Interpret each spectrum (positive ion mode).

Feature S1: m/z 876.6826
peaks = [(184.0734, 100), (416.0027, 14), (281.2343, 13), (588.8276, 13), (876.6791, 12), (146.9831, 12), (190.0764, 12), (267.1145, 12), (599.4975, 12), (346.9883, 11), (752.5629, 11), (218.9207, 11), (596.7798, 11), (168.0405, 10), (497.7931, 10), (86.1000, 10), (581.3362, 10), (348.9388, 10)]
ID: Probably PC O-44:6, C52H94NO7P, as [M+H]+. (p = 0.74). Eluted at 598 s.
Peaks: 876.6791 C52H95NO7P+ precursor | 752.5629 C43H79NO7P+ (C9H16 lost) | 267.1145 C14H20O3P+ | 168.0405 C8H8O4+• | 146.9831 C4H4O4P+

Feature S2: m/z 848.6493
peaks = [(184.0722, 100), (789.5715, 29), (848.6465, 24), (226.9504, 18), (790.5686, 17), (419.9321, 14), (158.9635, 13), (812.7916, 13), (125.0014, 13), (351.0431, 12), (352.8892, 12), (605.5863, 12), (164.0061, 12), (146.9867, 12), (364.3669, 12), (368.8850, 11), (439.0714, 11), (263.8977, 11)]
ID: Best ion formula, uncertain: C48H92NNaO7P+. This ion alone may not settle the call. Eluted at 796 s.

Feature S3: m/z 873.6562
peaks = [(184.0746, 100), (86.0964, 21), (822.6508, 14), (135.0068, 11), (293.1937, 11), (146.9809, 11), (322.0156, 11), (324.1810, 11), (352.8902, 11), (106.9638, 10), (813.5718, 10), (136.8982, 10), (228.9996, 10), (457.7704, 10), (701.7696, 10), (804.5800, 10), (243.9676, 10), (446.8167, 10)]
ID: Best ion formula, uncertain: C52H91NO7P+. What was isolated is the M+1 isotope of that ion. (p = 0.62). Eluted at 544 s.

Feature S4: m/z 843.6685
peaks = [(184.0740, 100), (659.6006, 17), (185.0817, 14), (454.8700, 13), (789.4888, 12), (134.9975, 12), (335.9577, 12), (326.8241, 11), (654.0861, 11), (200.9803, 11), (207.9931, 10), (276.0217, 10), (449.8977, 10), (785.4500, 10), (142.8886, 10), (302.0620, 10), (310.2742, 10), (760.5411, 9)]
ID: A weak lead: PC 40:2, C48H92NO8P, [M+H]+. What was isolated is the M+1 isotope of that ion. (p = 0.67). Eluted at 558 s.

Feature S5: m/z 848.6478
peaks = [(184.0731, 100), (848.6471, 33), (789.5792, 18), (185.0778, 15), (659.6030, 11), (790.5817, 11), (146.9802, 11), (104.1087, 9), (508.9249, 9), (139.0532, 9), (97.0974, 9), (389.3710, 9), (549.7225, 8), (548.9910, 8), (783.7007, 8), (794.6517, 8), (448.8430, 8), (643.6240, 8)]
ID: A weak lead: PC O-42:6, C50H90NO7P, [M+H]+. A better scan would help confirm this. (p = 0.67). Eluted at 553 s.
Peaks: 848.6471 C50H91NO7P+ precursor | 790.5817 C47H83O7P+• | 789.5792 C47H82O7P+ (C3H9N lost) | 139.0532 C11H7+

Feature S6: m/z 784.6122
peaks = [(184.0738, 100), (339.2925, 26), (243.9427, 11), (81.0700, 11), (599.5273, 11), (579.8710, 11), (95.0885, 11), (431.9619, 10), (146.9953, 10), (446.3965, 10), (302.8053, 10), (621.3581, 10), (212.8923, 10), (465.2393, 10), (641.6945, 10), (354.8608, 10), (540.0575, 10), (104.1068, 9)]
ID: Unknown. Eluted at 557 s.

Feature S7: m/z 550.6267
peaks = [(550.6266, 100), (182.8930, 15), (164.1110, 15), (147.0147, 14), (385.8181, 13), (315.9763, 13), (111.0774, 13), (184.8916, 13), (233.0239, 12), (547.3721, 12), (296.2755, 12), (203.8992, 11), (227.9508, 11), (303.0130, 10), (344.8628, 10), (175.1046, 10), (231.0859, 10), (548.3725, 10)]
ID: Best ion formula, uncertain: C38H80N+. Much of the strong signal is not assigned to this ion. Eluted at 608 s.

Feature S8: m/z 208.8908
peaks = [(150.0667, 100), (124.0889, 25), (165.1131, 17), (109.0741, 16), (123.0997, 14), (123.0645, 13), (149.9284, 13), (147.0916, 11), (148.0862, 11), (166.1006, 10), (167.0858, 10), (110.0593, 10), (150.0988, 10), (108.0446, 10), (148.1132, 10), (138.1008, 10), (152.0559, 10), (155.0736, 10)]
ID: Unassigned. Eluted at 727 s.

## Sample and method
Mass spectrometer: maXis
Method: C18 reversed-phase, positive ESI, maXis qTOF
Run type: blank
Title: Cross Sectional CF Sputum Samples
Repository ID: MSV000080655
